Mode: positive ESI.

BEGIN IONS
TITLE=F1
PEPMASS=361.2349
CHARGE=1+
69.070 68 C5H9+
81.070 80 C6H9+
112.028 84
242.105 76
255.128 80
290.232 68
319.195 391
337.207 126
343.224 999 C20H32NaO3+ loss of H2O
361.234 324 C20H34NaO4+ (precursor)
END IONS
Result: Likely formula C20H34O4 ([M+Na]+, ion C20H34NaO4+). Elutes at 438 s.

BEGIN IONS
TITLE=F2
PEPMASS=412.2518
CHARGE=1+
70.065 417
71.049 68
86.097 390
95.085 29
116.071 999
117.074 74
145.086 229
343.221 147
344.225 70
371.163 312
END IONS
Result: Ranked ion formulas (unconfirmed): C22H38NO4S+, score 0.80. The first would be C22H37NO4S as [M+H]+. If C22H38NO4S+: main product ions: 145.086 C7H13O3+, 116.071 C5H10NO2+, 86.097 C5H12N+, 71.049 C4H7O+, 70.065 C4H8N+. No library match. Elutes at 449 s.

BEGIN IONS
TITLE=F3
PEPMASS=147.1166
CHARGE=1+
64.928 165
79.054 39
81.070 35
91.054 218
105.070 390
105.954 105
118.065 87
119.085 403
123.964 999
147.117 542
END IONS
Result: Best ion formula, uncertain: C11H15+. Elutes at 450 s.

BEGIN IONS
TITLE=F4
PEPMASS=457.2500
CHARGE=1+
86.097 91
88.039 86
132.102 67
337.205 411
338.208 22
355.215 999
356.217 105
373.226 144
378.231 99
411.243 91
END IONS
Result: By mass alone: 132.102 C6H14NO2+, 88.039 C3H6NO2+, 86.097 C5H12N+. No formula scored well. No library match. Elutes at 451 s.

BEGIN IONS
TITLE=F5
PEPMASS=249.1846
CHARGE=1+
67.055 357 C5H7+ loss of C11H18O2
81.070 505 C6H9+ loss of C10H16O2
93.070 511 C7H9+ loss of C9H16O2
95.086 538 C7H11+ loss of C9H14O2
107.086 404 C8H11+ loss of C8H14O2
109.101 353 C8H13+ loss of C8H12O2
121.101 919 C9H13+ loss of C7H12O2
135.117 473 C10H15+ loss of C6H10O2
231.210 290
249.185 999 C16H25O2+ (precursor)
END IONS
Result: Best ion formula, uncertain: C16H25O2+. This scan alone may not settle the call. Elutes at 458 s.

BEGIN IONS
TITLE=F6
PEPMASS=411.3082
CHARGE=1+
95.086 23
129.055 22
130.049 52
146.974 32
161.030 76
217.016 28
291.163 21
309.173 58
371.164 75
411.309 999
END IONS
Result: By mass alone: 130.049 C5H8NO3+, 129.055 C6H9O3+, 95.086 C7H11+. No formula scored well. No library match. Elutes at 458 s.

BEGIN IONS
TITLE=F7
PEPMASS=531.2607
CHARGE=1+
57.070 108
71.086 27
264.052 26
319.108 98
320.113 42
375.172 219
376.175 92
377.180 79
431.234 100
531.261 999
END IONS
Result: By mass alone: 71.086 C5H11+, 57.070 C4H9+. No formula scored well. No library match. Elutes at 493 s.

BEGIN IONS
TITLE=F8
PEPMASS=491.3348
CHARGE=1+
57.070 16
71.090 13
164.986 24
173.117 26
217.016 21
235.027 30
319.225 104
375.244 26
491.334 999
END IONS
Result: By mass alone: 173.117 C9H17O3+, 57.070 C4H9+. No formula scored well. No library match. Elutes at 494 s.

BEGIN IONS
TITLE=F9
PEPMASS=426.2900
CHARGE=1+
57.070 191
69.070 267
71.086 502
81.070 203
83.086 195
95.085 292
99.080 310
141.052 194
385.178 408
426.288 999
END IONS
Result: By mass alone: 99.080 C6H11O+, 95.085 C7H11+, 83.086 C6H11+, 81.070 C6H9+, 71.086 C5H11+, 69.070 C5H9+, 57.070 C4H9+. No formula scored well. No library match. Elutes at 495 s.

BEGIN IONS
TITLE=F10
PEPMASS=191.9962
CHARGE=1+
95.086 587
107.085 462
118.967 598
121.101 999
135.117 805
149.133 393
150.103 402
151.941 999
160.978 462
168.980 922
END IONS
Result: No formula scored well. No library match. Elutes at 502 s.

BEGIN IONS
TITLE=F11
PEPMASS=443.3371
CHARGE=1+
57.070 207 C4H9+
71.049 415 C4H7O+
71.086 252 C5H11+
81.070 266 C6H9+
83.086 188 C6H11+
95.086 414 C7H11+
116.972 211
145.086 999 C7H13O3+
361.169 311
425.326 306 C25H45O5+ loss of H2O
END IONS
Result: Best ion formula, uncertain: C25H47O6+. Elutes at 512 s.

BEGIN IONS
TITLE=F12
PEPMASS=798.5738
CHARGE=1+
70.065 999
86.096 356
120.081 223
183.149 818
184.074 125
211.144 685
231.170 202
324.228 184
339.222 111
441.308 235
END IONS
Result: By mass alone: 120.081 C8H10N+, 86.096 C5H12N+, 70.065 C4H8N+. Possible markers: 120.081 (phenylalanine immonium), 70.065 (proline immonium). No formula scored well. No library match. Elutes at 513 s.

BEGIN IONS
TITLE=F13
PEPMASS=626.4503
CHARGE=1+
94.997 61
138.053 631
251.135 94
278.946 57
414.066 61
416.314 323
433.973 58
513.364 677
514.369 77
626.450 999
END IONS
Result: No formula scored well. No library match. Elutes at 516 s.

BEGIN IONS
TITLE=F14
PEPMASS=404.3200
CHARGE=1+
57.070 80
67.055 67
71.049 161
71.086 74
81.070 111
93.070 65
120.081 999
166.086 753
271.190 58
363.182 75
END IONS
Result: By mass alone: 120.081 C8H10N+, 93.070 C7H9+, 81.070 C6H9+, 71.086 C5H11+, 71.049 C4H7O+, 67.055 C5H7+, 57.070 C4H9+. Possible markers: 120.081 (phenylalanine immonium). Ranked ion formulas (unconfirmed): C22H46NO3S+, score 0.33. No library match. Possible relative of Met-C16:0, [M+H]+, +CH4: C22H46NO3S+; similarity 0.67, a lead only. Elutes at 519 s.

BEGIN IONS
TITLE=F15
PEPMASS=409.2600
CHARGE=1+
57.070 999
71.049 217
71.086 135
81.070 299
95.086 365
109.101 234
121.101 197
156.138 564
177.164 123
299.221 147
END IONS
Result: Ranked ion formulas (unconfirmed): C24H33N4O2+, score 0.54. The first would be C24H32N4O2 as [M+H]+. If C24H33N4O2+: assigned ions: 177.164 C13H21+, 156.138 C9H18NO+, 121.101 C9H13+, 109.101 C8H13+, 95.086 C7H11+, 81.070 C6H9+, 71.086 C5H11+, 71.049 C4H7O+, 57.070 C4H9+. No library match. Elutes at 525 s.

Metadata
Source given for the study: food fermentation metagenome
Instrument: Q Exactive
Study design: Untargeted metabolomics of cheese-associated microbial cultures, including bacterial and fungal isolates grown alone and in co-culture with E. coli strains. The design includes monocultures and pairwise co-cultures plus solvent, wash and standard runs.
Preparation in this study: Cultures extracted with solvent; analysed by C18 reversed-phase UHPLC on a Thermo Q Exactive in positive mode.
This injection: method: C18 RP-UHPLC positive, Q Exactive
Study: cheese cultures - Jan 2018
